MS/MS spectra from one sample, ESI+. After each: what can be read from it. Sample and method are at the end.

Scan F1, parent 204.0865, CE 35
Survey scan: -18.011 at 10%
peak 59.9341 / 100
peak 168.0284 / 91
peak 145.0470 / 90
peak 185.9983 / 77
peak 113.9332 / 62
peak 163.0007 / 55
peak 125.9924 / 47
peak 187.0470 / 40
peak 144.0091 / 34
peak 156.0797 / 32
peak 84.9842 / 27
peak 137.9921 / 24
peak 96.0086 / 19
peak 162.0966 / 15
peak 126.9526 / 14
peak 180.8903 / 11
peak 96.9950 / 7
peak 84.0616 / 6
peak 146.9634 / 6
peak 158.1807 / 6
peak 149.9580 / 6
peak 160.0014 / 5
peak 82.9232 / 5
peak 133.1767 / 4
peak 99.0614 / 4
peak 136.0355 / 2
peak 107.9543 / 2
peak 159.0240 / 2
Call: Ion formula probably C8H14NO5+. This ion alone may not settle the call. Some main peaks are unassigned, so the spectrum may be mixed. Observed at 1288 s.

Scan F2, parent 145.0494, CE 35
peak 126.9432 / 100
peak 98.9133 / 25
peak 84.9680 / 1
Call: Ion formula probably C6H9O4+. Some main peaks are unassigned, so the spectrum may be mixed. Observed at 1306 s.

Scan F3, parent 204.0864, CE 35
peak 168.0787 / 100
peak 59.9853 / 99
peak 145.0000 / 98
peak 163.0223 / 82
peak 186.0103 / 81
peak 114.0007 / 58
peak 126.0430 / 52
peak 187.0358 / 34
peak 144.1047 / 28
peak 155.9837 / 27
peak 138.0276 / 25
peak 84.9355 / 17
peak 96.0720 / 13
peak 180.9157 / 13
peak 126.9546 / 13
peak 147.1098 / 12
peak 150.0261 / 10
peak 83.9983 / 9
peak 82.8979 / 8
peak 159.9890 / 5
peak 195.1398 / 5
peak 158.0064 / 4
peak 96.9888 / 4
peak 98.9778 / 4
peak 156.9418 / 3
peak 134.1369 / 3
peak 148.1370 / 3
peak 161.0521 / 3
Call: Ion formula probably C8H14NO5+. This ion alone may not settle the call. Some main peaks are unassigned, so the spectrum may be mixed. Observed at 1309 s.

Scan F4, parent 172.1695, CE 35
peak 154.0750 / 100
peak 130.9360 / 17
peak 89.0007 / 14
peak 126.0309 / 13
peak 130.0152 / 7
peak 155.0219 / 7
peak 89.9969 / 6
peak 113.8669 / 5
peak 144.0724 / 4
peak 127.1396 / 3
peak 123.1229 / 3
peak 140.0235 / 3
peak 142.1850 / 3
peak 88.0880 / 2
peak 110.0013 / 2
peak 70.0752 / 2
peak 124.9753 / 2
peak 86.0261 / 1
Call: Ion formula probably C10H22NO+. Some main peaks are unassigned, so the spectrum may be mixed. Observed at 1312 s.

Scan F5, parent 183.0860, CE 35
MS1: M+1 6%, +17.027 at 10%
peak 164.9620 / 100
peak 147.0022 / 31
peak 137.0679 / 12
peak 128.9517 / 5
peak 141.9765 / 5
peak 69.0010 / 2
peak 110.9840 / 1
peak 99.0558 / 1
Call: Ion formula probably C6H15O6+. Some main peaks are unassigned, so the spectrum may be mixed. Observed at 1327 s.

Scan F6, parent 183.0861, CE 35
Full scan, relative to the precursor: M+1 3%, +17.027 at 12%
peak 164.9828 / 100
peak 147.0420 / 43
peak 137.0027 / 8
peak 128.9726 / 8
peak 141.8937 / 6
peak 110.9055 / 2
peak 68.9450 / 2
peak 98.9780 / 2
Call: Ion formula probably C6H15O6+. Some main peaks are unassigned, so the spectrum may be mixed. Observed at 1358 s.

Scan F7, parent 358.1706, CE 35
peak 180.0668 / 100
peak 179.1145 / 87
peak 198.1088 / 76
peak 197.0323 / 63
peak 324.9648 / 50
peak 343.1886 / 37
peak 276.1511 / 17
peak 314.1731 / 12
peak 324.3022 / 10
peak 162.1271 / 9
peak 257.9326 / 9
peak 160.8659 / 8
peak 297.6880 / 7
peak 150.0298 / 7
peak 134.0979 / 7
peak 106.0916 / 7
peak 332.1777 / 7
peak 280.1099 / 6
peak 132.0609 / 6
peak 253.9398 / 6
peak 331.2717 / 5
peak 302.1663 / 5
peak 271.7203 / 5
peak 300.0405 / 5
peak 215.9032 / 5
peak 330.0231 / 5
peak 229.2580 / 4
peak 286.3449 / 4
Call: Not annotated. Observed at 1364 s.

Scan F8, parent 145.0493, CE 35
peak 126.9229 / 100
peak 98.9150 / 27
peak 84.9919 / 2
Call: Ion formula probably C6H9O4+. Some main peaks are unassigned, so the spectrum may be mixed. Observed at 1368 s.

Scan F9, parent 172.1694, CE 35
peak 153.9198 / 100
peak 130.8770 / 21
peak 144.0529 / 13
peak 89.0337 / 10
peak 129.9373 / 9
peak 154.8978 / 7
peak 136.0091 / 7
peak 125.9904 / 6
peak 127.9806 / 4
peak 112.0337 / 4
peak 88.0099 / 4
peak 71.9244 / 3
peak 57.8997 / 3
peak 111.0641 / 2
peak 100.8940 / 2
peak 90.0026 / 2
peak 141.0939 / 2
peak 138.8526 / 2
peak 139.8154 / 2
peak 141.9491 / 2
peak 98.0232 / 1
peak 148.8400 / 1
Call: Ion formula probably C10H22NO+. Some main peaks are unassigned, so the spectrum may be mixed. Observed at 1368 s.

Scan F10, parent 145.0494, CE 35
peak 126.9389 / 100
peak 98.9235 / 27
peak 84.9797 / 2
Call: Ion formula probably C6H9O4+. Some main peaks are unassigned, so the spectrum may be mixed. Observed at 1395 s.

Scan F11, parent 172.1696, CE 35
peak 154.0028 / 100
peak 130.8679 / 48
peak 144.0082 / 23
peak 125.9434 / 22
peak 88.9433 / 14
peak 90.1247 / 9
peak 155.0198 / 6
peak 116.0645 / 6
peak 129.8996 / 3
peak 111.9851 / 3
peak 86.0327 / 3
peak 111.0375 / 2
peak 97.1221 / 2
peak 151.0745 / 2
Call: Ion formula probably C10H22NO+. Some main peaks are unassigned, so the spectrum may be mixed. Observed at 1407 s.

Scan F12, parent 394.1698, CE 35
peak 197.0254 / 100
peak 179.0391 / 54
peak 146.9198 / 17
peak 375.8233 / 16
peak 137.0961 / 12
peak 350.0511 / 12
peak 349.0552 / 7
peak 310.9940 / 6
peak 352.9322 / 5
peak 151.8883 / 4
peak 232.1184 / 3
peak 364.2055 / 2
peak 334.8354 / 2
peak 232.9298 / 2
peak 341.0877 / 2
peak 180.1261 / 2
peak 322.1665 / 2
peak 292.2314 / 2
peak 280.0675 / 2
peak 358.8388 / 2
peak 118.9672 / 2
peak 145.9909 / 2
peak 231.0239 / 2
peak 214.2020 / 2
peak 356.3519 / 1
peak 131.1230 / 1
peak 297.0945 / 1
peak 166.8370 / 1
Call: No confident match or formula. Observed at 1408 s.

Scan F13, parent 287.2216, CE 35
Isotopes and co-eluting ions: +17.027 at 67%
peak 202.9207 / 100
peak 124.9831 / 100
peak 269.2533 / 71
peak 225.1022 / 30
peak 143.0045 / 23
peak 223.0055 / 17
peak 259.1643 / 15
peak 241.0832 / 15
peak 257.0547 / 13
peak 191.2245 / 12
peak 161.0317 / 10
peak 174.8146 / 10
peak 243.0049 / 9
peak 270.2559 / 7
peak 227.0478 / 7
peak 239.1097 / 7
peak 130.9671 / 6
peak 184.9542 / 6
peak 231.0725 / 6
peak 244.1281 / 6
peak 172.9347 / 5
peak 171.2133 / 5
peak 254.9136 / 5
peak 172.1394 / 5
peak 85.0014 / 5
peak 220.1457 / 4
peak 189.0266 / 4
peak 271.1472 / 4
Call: Ion formula probably C16H31O4+. Some main peaks are unassigned, so the spectrum may be mixed. Observed at 1414 s.

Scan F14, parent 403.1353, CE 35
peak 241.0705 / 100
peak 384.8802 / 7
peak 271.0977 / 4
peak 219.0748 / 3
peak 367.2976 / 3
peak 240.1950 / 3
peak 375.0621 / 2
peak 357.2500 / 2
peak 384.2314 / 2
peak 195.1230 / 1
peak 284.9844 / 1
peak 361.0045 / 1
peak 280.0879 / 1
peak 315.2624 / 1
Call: No confident match or formula. Observed at 1443 s.

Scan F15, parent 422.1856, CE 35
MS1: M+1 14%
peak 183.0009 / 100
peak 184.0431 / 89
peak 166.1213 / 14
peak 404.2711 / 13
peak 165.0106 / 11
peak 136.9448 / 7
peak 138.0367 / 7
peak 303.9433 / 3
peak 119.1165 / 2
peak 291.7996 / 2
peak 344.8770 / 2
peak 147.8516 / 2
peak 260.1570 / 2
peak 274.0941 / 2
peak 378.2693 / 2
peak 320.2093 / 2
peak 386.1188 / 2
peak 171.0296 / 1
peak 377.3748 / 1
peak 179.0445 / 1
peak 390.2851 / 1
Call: Not annotated. Observed at 1497 s.

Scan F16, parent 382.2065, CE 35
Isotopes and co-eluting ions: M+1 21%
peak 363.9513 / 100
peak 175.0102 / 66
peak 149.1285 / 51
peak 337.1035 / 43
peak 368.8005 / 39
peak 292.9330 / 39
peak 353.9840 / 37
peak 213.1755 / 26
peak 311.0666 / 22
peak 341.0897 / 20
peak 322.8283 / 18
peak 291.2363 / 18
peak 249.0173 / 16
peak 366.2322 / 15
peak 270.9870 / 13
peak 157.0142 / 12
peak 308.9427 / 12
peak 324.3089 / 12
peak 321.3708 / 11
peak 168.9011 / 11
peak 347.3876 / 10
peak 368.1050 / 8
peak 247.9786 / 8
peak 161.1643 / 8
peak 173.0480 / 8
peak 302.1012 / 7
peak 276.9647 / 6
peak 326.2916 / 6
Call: Not annotated. Observed at 1540 s.

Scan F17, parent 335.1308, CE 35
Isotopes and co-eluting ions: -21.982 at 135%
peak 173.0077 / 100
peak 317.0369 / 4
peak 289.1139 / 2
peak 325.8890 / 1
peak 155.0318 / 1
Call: Formula candidates: C12H24NaO9+ 0.42. Observed at 1588 s.

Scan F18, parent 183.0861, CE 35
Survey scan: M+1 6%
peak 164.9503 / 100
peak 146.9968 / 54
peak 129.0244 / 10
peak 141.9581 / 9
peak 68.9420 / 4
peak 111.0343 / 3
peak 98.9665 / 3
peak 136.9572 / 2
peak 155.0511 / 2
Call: Ion formula probably C6H15O6+. Some main peaks are unassigned, so the spectrum may be mixed. Observed at 1600 s.

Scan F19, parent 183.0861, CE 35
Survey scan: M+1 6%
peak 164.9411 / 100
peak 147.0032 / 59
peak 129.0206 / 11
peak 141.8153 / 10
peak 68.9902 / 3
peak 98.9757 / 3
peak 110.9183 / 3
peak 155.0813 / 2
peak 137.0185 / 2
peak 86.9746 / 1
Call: Ion formula probably C6H15O6+. A better scan would help confirm this. Some main peaks are unassigned, so the spectrum may be mixed. Observed at 1629 s.

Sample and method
Listed for the study as a whole: Petroselinum crispum, blank sample
MS platform: LTQ-FT (Thermo Fisher Scientific)
Sample: cultivar: Paramount; organism: Petroselinum crispum; tissue: shoot
Project: LC-MS analysis of parsley
